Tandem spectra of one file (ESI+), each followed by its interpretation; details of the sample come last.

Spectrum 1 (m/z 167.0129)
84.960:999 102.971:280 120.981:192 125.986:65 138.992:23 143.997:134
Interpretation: Reads as inorganic or metal-containing ion. tR 5.6 min.

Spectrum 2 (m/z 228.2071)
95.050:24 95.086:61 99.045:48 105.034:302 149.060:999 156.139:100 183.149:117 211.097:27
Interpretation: Ion formula probably C12H26N3O+. This scan alone may not settle the call. Some main peaks are unassigned, so the spectrum may be mixed. tR 5.7 min.

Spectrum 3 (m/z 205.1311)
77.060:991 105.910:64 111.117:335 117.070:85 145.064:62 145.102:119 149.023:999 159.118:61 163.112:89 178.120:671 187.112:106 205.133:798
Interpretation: Ion formula C10H18N2NaO+; adduct and structure open. This scan alone may not settle the call. Some main peaks are unassigned, so the spectrum may be mixed. tR 5.7 min.

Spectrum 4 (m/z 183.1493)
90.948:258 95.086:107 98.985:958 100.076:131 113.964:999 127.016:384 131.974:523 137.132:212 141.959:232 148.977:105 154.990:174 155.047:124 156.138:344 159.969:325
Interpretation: Ion formula probably C10H19N2O+. This scan alone may not settle the call. Some main peaks are unassigned, so the spectrum may be mixed. tR 5.8 min.

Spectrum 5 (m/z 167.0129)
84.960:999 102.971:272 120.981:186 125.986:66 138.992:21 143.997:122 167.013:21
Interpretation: Reads as inorganic or metal-containing ion. tR 6.3 min.

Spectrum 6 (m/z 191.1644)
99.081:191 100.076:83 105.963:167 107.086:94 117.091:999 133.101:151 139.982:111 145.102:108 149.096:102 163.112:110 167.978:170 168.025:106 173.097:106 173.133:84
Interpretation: Ion formula probably C10H23O3+. tR 6.7 min.
Fragment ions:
117.091 C6H13O2+ (C4H10O lost)
107.086 C8H11+ (C2H12O3 lost)
99.081 C6H11O+ (C4H12O2 lost)

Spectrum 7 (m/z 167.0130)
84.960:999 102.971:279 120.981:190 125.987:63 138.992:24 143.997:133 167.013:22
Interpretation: Reads as inorganic or metal-containing ion. tR 6.7 min.

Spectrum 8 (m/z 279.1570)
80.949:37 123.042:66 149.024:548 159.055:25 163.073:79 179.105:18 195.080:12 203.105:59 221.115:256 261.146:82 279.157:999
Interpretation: Ion formula C14H24NaO4+; adduct and structure open. This scan alone may not settle the call. tR 6.8 min.

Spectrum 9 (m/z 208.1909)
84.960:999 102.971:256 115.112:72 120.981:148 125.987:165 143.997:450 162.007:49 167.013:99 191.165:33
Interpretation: Ion formula probably C10H26NO3+. Another ion of the same compound would help confirm this. Some main peaks are unassigned, so the spectrum may be mixed. tR 6.8 min.

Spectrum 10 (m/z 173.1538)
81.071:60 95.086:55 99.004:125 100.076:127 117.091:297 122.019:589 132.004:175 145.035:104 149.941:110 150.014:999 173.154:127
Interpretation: Ion C10H21O2+, likely [M+H]+ of C10H20O2; structure open. Some main peaks are unassigned, so the spectrum may be mixed. tR 6.8 min.

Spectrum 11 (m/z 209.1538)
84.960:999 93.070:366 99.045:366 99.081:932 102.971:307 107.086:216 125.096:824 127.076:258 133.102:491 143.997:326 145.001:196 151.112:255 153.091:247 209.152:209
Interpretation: Ion C13H21O2+, likely [M+H]+ of C13H20O2; structure open. tR 7.0 min.
Fragment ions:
209.152 C13H21O2+ precursor
153.091 C9H13O2+ (C4H8 lost)
151.112 C10H15O+ (C3H6O lost)
133.102 C10H13+ (C3H8O2 lost)
127.076 C7H11O2+ (C6H10 lost)
125.096 C8H13O+ (C5H8O lost)
107.086 C8H11+
99.081 C6H11O+
99.045 C5H7O2+
93.070 C7H9+
Possible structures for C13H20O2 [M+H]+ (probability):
CC(=O)C=CC12OC1(C)CCCC2(C)C, p=0.05
CC(=O)C=CC1C(C)=CC(O)CC1(C)C, p=0.05
not listed, p=0.90

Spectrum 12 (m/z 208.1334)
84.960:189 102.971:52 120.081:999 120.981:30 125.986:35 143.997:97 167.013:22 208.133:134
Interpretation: Ion formula probably C12H18NO2+. tR 7.1 min.
Fragment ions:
208.133 C12H18NO2+ precursor
120.081 C8H10N+ (C4H8O2 lost)

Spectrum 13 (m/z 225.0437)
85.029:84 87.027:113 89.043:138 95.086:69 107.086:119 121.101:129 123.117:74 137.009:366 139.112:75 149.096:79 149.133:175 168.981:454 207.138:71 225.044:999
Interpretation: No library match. Formula: undetermined. Mass differences fit C4H8 to 168.981. By mass alone: 85.029 C4H5O2+. tR 7.2 min.

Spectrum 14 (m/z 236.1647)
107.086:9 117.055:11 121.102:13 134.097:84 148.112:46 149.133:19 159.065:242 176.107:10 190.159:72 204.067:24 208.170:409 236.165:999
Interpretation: Ion C14H22NO2+, likely [M+H]+ of C14H21NO2; structure open. Likely class: Pyridines and derivatives. tR 7.2 min.
Fragment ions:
236.165 C14H22NO2+ precursor
208.170 C13H22NO+ (CO lost)
190.159 C13H20N+ (CH2O2 lost)
149.133 C11H17+ (C3H5NO2 lost)
148.112 C10H14N+ (C4H8O2 lost)
134.097 C9H12N+
Possible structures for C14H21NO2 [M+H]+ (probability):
5-octylpyridine-2-carboxylic acid, CCCCCCCCc1ccc(C(=O)O)nc1, p=0.18
not listed, p=0.82

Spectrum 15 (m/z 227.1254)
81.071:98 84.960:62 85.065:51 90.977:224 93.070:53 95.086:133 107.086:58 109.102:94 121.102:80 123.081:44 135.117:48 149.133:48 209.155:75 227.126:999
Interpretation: Ion C10H20NaO4+, likely [M+Na]+ of C10H20O4; structure open. tR 7.2 min.
Fragment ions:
227.126 C10H20NaO4+ precursor
135.117 C10H15+ (H5NaO4 lost)
123.081 C8H11O+
121.102 C9H13+
109.102 C8H13+
107.086 C8H11+
95.086 C7H11+
93.070 C7H9+
85.065 C5H9O+
81.071 C6H9+

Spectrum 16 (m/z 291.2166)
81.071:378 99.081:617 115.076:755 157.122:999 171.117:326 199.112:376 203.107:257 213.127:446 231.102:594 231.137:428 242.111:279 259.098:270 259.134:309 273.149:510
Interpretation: Ion formula C15H31O5+; adduct and structure open. This scan alone may not settle the call. tR 7.3 min.

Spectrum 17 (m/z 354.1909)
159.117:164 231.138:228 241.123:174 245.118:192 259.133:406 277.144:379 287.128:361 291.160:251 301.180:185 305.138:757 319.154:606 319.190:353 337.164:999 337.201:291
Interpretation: Ion C18H28NO6+, likely [M+NH4]+ of C18H24O6; structure open. This scan alone may not settle the call. tR 7.4 min.
Fragment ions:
337.164 C18H25O6+ (NH3 lost)
319.154 C18H23O5+ (H2O + NH3 lost)
305.138 C17H21O5+ (CH7NO lost)
291.160 C17H23O4+ (CH5NO2 lost)
287.128 C17H19O4+ (CH9NO2 lost)
277.144 C16H21O4+ (C2H7NO2 lost)
259.133 C16H19O3+ (C2H9NO3 lost)
245.118 C15H17O3+
241.123 C16H17O2+
231.138 C15H19O2+
159.117 C12H15+

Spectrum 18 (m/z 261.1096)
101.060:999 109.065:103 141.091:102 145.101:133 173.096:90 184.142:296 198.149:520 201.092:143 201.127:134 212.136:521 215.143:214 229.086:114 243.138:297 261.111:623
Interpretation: Ion C13H18NaO4+, likely [M+Na]+ of C13H18O4; structure open. tR 7.4 min.

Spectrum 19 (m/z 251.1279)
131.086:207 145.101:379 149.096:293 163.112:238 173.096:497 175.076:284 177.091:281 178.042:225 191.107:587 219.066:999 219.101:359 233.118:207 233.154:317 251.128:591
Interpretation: Ion C14H19O4+, likely [M+H]+ of C14H18O4; structure open. tR 7.7 min.
Fragment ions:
251.128 C14H19O4+ precursor
233.118 C14H17O3+ (H2O lost)
191.107 C12H15O2+ (C2H4O2 lost)
177.091 C11H13O2+ (C3H6O2 lost)
175.076 C11H11O2+ (C3H8O2 lost)
173.096 C12H13O+ (C2H6O3 lost)
163.112 C11H15O+ (C3H4O3 lost)
149.096 C10H13O+
145.101 C11H13+
131.086 C10H11+

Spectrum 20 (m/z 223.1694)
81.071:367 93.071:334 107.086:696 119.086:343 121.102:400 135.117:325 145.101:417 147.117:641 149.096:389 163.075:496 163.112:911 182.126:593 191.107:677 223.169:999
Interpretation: Ion C14H23O2+, likely [M+H]+ of C14H22O2; structure open. tR 7.8 min.
Fragment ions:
223.169 C14H23O2+ precursor
163.112 C11H15O+ (C3H8O lost)
149.096 C10H13O+ (C4H10O lost)
147.117 C11H15+ (C3H8O2 lost)
145.101 C11H13+ (C3H10O2 lost)
135.117 C10H15+ (C4H8O2 lost)
121.102 C9H13+
119.086 C9H11+
107.086 C8H11+
93.071 C7H9+
81.071 C6H9+

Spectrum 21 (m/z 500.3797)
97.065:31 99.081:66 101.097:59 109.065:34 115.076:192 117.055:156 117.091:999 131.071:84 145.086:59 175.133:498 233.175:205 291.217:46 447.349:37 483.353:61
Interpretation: [M+NH4]+ of C24H50O9, probably PPG (8), CC(O)COC(C)COC(C)COC(C)COC(C)COC(C)COC(C)COC(C)CO. Likely class: Organooxygen compounds. tR 7.8 min.
Fragment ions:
483.353 C24H51O9+ (NH3 lost)
233.175 C12H25O4+
175.133 C9H19O3+
145.086 C7H13O3+
131.071 C6H11O3+
117.091 C6H13O2+
117.055 C5H9O3+
115.076 C6H11O2+
101.097 C6H13O+
99.081 C6H11O+
Possible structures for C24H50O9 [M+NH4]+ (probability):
PPG (8), CC(O)COC(C)COC(C)COC(C)COC(C)COC(C)COC(C)COC(C)CO, p=0.74
OCCCOCCCOCCCOCCCOCCCOCCCOCCCOCCCO, p=0.05
CC(O)COC(C)COC(C)COC(C)COCC(C)OCC(C)OCC(C)OCC(C)O, p=0.04
not listed, p=0.17

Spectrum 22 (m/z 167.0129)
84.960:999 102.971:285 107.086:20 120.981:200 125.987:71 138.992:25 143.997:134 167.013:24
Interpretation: Reads as inorganic or metal-containing ion. tR 7.8 min.

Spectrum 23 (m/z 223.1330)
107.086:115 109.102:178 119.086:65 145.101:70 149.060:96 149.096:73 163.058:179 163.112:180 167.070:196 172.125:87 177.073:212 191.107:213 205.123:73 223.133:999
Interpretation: Ion C13H19O3+, likely [M+H]+ of C13H18O3; structure open. tR 7.8 min.
Fragment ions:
223.133 C13H19O3+ precursor
205.123 C13H17O2+ (H2O lost)
191.107 C12H15O2+ (CH4O lost)
167.070 C9H11O3+ (C4H8 lost)
163.112 C11H15O+ (C2H4O2 lost)
149.096 C10H13O+ (C3H6O2 lost)
149.060 C9H9O2+ (C4H10O lost)
145.101 C11H13+ (C2H6O3 lost)
119.086 C9H11+
109.102 C8H13+
107.086 C8H11+
Possible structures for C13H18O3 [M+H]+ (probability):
2-methoxy-5-methyltricyclo[6.3.0.01,5]undecane-3,7-dione, COC1C(=O)CC2(C)CC(=O)C3CCCC312, p=0.06
C=C1C2CC(C(=O)C1(C)C(=O)OC)C2(C)C, p=0.06
COC(=O)C12CC3C(=O)C1C2(C)CC3(C)C, p=0.03
not listed, p=0.85

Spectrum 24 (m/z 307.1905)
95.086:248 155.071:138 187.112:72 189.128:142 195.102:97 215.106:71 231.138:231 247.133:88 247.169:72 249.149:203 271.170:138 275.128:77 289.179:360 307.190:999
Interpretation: Ion formula C18H27O4+; adduct and structure open. tR 7.9 min.
Fragment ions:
307.190 C18H27O4+ precursor
271.170 C18H23O2+ (2 H2O lost)
249.149 C15H21O3+ (C3H6O lost)
247.169 C16H23O2+ (C2H4O2 lost)
247.133 C15H19O3+ (C3H8O lost)
231.138 C15H19O2+ (C3H8O2 lost)
195.102 C11H15O3+
189.128 C13H17O+
187.112 C13H15O+
155.071 C8H11O3+
95.086 C7H11+

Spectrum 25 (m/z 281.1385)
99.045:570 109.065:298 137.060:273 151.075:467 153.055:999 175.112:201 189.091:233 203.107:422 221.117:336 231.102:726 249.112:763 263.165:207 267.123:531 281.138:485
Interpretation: Ion C15H21O5+, likely [M+H]+ of C15H20O5; structure open. tR 7.9 min.
Fragment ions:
281.138 C15H21O5+ precursor
267.123 C14H19O5+ (CH2 lost)
249.112 C14H17O4+ (CH4O lost)
231.102 C14H15O3+ (CH6O2 lost)
221.117 C13H17O3+ (C2H4O2 lost)
203.107 C13H15O2+ (C2H6O3 lost)
189.091 C12H13O2+ (C3H8O3 lost)
175.112 C12H15O+
153.055 C8H9O3+
151.075 C9H11O2+
137.060 C8H9O2+
109.065 C7H9O+
99.045 C5H7O2+

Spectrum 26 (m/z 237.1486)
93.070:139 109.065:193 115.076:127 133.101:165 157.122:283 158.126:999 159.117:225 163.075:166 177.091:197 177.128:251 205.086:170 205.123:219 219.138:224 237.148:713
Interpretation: Ion formula C14H21O3+; adduct and structure open. tR 7.9 min.
Fragment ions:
237.148 C14H21O3+ precursor
219.138 C14H19O2+ (H2O lost)
205.123 C13H17O2+ (CH4O lost)
177.128 C12H17O+ (C2H4O2 lost)
177.091 C11H13O2+ (C3H8O lost)
163.075 C10H11O2+ (C4H10O lost)
159.117 C12H15+ (C2H6O3 lost)
157.122 C9H17O2+ (C5H4O lost)
133.101 C10H13+
115.076 C6H11O2+
109.065 C7H9O+
93.070 C7H9+

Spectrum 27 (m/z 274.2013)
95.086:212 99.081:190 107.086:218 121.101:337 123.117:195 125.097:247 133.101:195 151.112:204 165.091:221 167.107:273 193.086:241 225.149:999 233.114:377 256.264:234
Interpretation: Ion C14H28NO4+, likely [M+NH4]+ of C14H24O4; structure open. tR 7.9 min.
Fragment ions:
225.149 C13H21O3+ (CH7NO lost)
133.101 C10H13+
125.097 C8H13O+
123.117 C9H15+
121.101 C9H13+
107.086 C8H11+
99.081 C6H11O+
95.086 C7H11+

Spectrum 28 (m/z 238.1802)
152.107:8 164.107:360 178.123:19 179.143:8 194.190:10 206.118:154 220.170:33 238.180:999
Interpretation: Ion C14H24NO2+, likely [M+H]+ of C14H23NO2; structure open. tR 7.9 min.
Fragment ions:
238.180 C14H24NO2+ precursor
220.170 C14H22NO+ (H2O lost)
178.123 C11H16NO+ (C3H8O lost)
164.107 C10H14NO+ (C4H10O lost)

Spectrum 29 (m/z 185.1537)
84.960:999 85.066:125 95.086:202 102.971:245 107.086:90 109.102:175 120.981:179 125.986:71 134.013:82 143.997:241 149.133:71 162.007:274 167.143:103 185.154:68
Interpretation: Ion C11H21O2+, likely [M+H]+ of C11H20O2; structure open. Some main peaks are unassigned, so the spectrum may be mixed. tR 8.0 min.

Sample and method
Source given for the study: environmental samples
Instrument: Q Exactive
Setting: surface seawater, pier
Method: acidic mobile phase
Material: seawater dissolved organic matter
Title: 2D-DOM I
Keywords: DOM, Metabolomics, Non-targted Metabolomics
